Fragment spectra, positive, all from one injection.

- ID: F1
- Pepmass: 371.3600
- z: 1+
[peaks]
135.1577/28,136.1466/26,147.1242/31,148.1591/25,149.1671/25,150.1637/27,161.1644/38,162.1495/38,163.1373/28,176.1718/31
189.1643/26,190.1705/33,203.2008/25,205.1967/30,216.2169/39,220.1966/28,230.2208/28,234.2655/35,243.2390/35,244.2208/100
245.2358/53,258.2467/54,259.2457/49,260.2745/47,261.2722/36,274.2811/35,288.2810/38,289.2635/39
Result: By mass alone: 162.1495 C8H20NO2+, 161.1644 C8H21N2O+, 147.1242 C5H15N4O+. RT = 1765 s

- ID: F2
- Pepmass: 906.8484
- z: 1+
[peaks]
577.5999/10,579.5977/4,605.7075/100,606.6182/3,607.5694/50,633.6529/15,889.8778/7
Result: Best ion formula, uncertain: C57H112NO6+. A better scan would help confirm this. RT = 1767 s

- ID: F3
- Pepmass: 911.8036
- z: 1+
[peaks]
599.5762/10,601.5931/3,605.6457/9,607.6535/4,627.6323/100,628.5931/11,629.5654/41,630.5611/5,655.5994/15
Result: Likely formula C57H108O6 ([M+Na]+, ion C57H108NaO6+). Class: Glycerolipids. A better scan would help confirm this. Confidence 0.81. RT = 1767 s.
Fragment ions: 627.6323: C40H83O4+ | 655.5994: C42H80NaO3+

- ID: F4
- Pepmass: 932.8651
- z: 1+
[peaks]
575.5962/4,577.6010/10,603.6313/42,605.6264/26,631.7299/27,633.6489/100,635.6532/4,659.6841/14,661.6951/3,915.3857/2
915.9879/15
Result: Best ion formula, uncertain: C59H114NO6+. RT = 1769 s

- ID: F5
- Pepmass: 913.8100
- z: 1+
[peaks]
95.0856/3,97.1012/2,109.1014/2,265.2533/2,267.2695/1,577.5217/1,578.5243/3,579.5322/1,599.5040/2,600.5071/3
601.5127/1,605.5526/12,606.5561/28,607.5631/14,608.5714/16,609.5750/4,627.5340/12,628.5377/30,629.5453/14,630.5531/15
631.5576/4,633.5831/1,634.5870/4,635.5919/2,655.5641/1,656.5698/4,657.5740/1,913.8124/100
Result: Best ion formula, uncertain: C57H108NaO6+. RT = 1770 s

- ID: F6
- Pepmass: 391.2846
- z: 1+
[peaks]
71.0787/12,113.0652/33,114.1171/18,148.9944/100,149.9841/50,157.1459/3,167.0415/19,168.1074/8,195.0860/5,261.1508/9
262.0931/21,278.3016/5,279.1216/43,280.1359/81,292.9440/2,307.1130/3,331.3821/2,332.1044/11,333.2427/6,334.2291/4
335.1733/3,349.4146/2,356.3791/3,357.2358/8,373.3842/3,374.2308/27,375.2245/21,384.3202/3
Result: The ion is C24H39O4+. A better scan would help confirm this. Much of the strong signal is not assigned to this ion. RT = 1779 s

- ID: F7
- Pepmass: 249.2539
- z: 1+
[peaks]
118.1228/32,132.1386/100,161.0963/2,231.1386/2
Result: By mass alone: 132.1386 C7H18NO+, 118.1228 C6H16NO+. RT = 1780 s

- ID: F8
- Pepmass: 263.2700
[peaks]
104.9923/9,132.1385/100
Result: Best ion formula, uncertain: C14H35N2O2+. Confidence 0.74. RT = 1783 s.
Fragment ions: 132.1385: C7H18NO+

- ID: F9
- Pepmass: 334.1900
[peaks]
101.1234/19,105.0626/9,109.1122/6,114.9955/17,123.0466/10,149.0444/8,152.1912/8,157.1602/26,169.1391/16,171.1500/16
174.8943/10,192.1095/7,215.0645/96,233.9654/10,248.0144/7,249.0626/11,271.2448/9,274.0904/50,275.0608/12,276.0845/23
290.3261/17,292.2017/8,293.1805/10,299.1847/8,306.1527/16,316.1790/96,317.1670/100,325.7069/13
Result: Losses from the precursor: H2O to 316.1790. By mass alone: 171.1500 C9H19N2O+. RT = 1804 s

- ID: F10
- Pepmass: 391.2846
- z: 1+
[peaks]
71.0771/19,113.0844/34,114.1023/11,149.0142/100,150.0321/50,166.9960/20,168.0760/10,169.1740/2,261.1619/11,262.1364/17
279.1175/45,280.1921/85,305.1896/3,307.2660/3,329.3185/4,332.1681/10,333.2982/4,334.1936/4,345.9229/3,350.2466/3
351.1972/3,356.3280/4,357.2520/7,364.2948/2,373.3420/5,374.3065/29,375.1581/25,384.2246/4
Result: The ion is C24H39O4+. A better scan would help confirm this. Much of the strong signal is not assigned to this ion. RT = 1808 s

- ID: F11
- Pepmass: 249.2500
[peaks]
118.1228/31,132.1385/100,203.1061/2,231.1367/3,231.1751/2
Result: Unassigned. RT = 1809 s

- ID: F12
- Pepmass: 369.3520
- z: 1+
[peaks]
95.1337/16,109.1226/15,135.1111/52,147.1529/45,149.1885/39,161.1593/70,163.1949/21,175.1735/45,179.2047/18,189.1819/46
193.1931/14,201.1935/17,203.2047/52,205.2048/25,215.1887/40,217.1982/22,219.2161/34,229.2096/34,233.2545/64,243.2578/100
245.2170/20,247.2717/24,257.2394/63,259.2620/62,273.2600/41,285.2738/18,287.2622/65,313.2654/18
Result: Best ion formula, uncertain: C27H45+. A better scan would help confirm this. Much of the strong signal is not assigned to this ion. RT = 1818 s

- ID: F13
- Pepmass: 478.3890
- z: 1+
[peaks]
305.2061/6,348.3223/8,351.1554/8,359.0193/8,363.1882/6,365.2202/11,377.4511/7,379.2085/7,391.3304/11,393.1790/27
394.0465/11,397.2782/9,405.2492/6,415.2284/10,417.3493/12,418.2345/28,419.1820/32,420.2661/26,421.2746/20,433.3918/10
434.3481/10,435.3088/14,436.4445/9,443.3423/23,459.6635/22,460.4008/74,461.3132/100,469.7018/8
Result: Best ion formula, uncertain: C29H52NO4+. A better scan would help confirm this. RT = 1824 s

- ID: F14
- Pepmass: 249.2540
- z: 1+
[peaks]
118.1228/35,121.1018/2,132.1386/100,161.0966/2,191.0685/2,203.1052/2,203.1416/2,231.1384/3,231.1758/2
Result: By mass alone: 132.1386 C7H18NO+, 118.1228 C6H16NO+. RT = 1837 s

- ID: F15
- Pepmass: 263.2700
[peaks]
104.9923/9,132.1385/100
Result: Best ion formula, uncertain: C14H35N2O2+. Confidence 0.74. RT = 1852 s.
Fragment ions: 132.1385: C7H18NO+

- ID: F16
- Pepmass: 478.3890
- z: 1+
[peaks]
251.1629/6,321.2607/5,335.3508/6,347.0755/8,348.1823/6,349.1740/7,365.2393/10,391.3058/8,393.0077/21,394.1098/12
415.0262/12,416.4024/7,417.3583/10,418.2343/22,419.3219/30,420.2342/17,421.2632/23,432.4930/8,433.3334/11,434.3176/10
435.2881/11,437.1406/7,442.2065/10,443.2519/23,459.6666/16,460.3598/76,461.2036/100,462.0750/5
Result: Best ion formula, uncertain: C29H52NO4+. A better scan would help confirm this. RT = 1856 s

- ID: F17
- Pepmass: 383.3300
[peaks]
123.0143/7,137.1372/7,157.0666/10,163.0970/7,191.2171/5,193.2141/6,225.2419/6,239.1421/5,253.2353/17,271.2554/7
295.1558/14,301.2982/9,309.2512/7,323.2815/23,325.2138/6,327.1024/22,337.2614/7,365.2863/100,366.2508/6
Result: Best ion formula, uncertain: C27H43O+. A better scan would help confirm this. RT = 1857 s

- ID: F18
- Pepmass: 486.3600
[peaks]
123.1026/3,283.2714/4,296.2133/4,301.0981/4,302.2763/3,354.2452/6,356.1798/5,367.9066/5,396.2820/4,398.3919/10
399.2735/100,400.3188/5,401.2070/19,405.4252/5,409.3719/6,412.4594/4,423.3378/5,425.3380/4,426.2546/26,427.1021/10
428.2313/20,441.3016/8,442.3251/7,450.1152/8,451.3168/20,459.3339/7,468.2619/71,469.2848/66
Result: Best ion formula, uncertain: C30H48NO4+. A better scan would help confirm this. RT = 1863 s

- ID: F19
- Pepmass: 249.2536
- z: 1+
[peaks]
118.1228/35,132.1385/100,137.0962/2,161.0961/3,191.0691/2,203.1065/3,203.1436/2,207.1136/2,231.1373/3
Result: By mass alone: 132.1385 C7H18NO+, 118.1228 C6H16NO+. RT = 1870 s

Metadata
Mass spectrometer: LTQ Velos ETD
Sample: run type: pooled QC; method: LC-MS/MS lipidomics, positive mode
Title: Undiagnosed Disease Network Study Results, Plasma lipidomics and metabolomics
